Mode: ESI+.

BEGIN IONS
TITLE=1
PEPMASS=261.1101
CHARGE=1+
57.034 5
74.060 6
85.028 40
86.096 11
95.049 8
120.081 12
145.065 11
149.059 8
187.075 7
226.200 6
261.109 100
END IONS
Low-mass fragments fit 120.081 C8H10N+, 95.049 C6H7O+, 86.096 C5H12N+, 85.028 C4H5O2+, 74.060 C3H8NO+, 57.034 C3H5O+. RT 151 s.

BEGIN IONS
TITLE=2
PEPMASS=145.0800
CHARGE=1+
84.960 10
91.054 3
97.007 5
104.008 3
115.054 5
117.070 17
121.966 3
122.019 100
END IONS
Unassigned. RT 153 s.

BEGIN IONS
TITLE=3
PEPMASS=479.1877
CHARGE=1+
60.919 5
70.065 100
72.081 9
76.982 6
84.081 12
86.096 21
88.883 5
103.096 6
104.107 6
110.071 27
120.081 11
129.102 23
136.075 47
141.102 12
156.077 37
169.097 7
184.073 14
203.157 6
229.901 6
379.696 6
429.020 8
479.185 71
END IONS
Low-mass fragments fit 169.097 C8H13N2O2+, 156.077 C6H10N3O2+, 141.102 C7H13N2O+, 136.075 C8H10NO+, 120.081 C8H10N+, 110.071 C5H8N3+, 104.107 C5H14NO+, 86.096 C5H12N+, 84.081 C5H10N+, 72.081 C4H10N+, 70.065 C4H8N+. RT 153 s.

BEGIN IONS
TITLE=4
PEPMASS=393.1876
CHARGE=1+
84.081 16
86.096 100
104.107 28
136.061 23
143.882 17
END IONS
Low-mass fragments fit 104.107 C5H14NO+, 86.096 C5H12N+, 84.081 C5H10N+. RT 154 s.

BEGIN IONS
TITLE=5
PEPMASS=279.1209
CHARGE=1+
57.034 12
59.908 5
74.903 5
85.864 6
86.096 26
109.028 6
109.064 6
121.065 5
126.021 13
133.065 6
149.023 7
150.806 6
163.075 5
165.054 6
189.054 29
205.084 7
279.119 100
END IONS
Low-mass fragments fit 121.065 C8H9O+, 109.064 C7H9O+, 109.028 C6H5O2+, 86.096 C5H12N+, 57.034 C3H5O+. RT 155 s.

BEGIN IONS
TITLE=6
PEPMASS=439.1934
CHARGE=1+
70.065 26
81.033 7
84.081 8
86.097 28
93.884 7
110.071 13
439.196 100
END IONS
Low-mass fragments fit 110.071 C5H8N3+, 86.097 C5H12N+, 84.081 C5H10N+, 81.033 C5H5O+, 70.065 C4H8N+. RT 156 s.

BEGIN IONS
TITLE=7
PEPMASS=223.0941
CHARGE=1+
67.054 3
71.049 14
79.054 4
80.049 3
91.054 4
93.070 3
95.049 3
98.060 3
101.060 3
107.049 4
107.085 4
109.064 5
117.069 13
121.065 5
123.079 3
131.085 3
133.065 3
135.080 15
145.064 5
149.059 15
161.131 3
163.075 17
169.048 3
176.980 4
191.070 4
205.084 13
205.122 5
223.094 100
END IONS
Best ion formula, uncertain: C10H16NaO4+. This spectrum alone may not be enough to confirm it. (p = 0.56). RT 157 s.
Fragment ions: 223.094: C10H16NaO4+ (precursor); 205.084: C10H14NaO3+ (H2O lost); 163.075: C10H11O2+ (H5NaO2 lost); 149.059: C9H9O2+ (CH7NaO2 lost); 145.064: C10H9O+ (H7NaO3 lost); 135.080: C9H11O+ (CH5NaO3 lost); 133.065: C9H9O+ (CH7NaO3 lost); 131.085: C10H11+ (H5NaO4 lost); 123.079: C8H11O+; 121.065: C8H9O+; 117.069: C9H9+; 109.064: C7H9O+; 107.085: C8H11+; 107.049: C7H7O+; 101.060: C5H9O2+; 95.049: C6H7O+; 93.070: C7H9+; 91.054: C7H7+; 79.054: C6H7+; 71.049: C4H7O+; 67.054: C5H7+

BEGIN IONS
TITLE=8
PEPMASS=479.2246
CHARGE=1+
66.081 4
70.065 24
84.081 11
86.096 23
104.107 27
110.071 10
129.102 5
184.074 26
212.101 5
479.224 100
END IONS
Low-mass fragments fit 129.102 C6H13N2O+, 110.071 C5H8N3+, 104.107 C5H14NO+, 86.096 C5H12N+, 84.081 C5H10N+, 70.065 C4H8N+. RT 157 s.

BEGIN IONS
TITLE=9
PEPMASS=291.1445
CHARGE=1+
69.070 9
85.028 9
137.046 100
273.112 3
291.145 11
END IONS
Tentative formulas, best first: C14H19N4O3+, score 0.75. If right, neutral C14H18N4O3, [M+H]+. Under C14H19N4O3+: peaks explained: 137.046 C5H5N4O+, 85.028 C4H5O2+, 69.070 C5H9+. RT 158 s.

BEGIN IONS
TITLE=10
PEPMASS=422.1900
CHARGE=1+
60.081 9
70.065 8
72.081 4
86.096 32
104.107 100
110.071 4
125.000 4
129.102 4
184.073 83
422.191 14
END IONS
Low-mass fragments fit 104.107 C5H14NO+, 86.096 C5H12N+, 70.065 C4H8N+, 60.081 C3H10N+. RT 158 s.

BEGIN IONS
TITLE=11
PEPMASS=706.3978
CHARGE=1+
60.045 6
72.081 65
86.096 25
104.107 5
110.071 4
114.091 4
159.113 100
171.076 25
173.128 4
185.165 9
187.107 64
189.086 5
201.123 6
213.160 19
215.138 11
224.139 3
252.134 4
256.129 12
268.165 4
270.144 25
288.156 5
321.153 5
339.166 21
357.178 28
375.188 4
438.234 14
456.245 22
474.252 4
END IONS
Likely formula C30H55N7O12 ([M+H]+, ion C30H56N7O12+). (p = 0.73). RT 159 s.
Ranked candidates for C30H55N7O12 [M+H]+: CC(C)CC(NC(=O)C(NC(=O)C(CO)NC(=O)C(NC(=O)C(NC(=O)C(N)CO)C(C)C)C(C)O)C(C)C)C(=O)NC(C(=O)O)C(C)O (in silico), p=0.17; none of these, p=0.83
Fragment ions: 321.153: C14H25O8+; 270.144: C12H20N3O4+; 268.165: C13H22N3O3+; 256.129: C11H18N3O4+; 215.138: C10H19N2O3+; 213.160: C11H21N2O2+; 201.123: C9H17N2O3+; 189.086: C7H13N2O4+; 187.107: C8H15N2O3+; 185.165: C10H21N2O+; 173.128: C8H17N2O2+; 171.076: C7H11N2O3+; 159.113: C7H15N2O2+; 104.107: C5H14NO+; 86.096: C5H12N+; 72.081: C4H10N+; 60.045: C2H6NO+

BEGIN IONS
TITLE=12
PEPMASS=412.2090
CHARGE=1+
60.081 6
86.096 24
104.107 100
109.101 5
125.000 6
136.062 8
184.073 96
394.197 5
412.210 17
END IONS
Tentatively the lipid LPC 9:1;O (C17H34NO8P, [M+H]+). (p = 0.76). RT 160 s.
Fragment ions: 412.210: C17H35NO8P+ (precursor); 394.197: C17H33NO7P+ (H2O lost); 184.073: C5H15NO4P+; 125.000: C2H6O4P+; 109.101: C8H13+; 104.107: C5H14NO+; 86.096: C5H12N+; 60.081: C3H10N+

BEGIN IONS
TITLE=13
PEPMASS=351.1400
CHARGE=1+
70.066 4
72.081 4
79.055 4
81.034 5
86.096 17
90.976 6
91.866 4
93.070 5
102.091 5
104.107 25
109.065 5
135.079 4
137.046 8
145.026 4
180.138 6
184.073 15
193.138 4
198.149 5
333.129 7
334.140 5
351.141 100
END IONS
Losses from the precursor: H2O to 333.129. Low-mass fragments fit 109.065 C7H9O+, 104.107 C5H14NO+, 102.091 C5H12NO+, 93.070 C7H9+, 86.096 C5H12N+, 81.034 C5H5O+, 72.081 C4H10N+, 70.066 C4H8N+. RT 160 s.

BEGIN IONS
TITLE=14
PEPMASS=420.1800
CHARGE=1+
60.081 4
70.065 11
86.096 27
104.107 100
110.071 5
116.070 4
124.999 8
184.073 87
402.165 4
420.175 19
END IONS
Low-mass fragments fit 110.071 C5H8N3+, 104.107 C5H14NO+, 86.096 C5H12N+, 70.065 C4H8N+. RT 160 s.

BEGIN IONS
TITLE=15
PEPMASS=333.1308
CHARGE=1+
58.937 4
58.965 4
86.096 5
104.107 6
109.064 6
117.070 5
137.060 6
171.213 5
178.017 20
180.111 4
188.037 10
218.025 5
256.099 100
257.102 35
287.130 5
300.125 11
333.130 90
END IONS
Low-mass fragments fit 137.060 C8H9O2+, 104.107 C5H14NO+, 86.096 C5H12N+. RT 161 s.

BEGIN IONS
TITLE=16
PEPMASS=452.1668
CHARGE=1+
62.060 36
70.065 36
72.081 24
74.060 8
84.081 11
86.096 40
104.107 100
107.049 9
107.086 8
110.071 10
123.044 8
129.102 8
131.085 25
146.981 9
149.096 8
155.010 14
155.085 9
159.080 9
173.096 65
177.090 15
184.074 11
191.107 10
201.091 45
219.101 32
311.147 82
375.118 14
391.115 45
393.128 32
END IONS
Losses from the precursor: C2H8NO4P to 311.147. Low-mass fragments fit 155.085 C12H11+, 149.096 C10H13O+, 131.085 C10H11+, 123.044 C7H7O2+, 110.071 C5H8N3+, 107.086 C8H11+, 107.049 C7H7O+, 104.107 C5H14NO+, 86.096 C5H12N+, 84.081 C5H10N+, 74.060 C3H8NO+, 72.081 C4H10N+, 70.065 C4H8N+, 62.060 C2H8NO+. RT 163 s.

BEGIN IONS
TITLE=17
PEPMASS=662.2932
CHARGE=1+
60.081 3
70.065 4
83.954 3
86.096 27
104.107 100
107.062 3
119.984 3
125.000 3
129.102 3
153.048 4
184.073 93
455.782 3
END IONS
Low-mass fragments fit 104.107 C5H14NO+, 86.096 C5H12N+. RT 163 s.

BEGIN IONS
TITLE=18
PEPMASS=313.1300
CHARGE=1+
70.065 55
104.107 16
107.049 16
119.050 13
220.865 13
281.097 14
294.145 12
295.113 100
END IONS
Low-mass fragments fit 107.049 C7H7O+, 104.107 C5H14NO+, 70.065 C4H8N+. RT 163 s.

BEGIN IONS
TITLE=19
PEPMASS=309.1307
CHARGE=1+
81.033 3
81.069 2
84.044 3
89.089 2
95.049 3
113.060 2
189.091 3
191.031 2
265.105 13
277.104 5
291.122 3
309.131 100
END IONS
Best ion formula, uncertain: C14H22NaO6+. This scan alone may not settle the call. (p = 0.72). RT 164 s.
Fragment ions: 309.131: C14H22NaO6+ (precursor); 277.104: C13H18NaO5+ (CH4O lost); 265.105: C12H18NaO5+ (C2H4O lost); 191.031: C8H8NaO4+; 189.091: C12H13O2+; 113.060: C6H9O2+; 95.049: C6H7O+; 81.069: C6H9+; 81.033: C5H5O+

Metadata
Organism or sample type: Mus musculus
Mass spectrometer: Q Exactive
Study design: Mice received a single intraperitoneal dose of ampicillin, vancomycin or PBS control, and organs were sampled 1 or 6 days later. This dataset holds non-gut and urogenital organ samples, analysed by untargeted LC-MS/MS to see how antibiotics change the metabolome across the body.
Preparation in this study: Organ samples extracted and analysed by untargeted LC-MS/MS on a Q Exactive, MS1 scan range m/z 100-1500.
Sex: female
Material: heart
Study: ABX 3D Mouse Plates 22-28
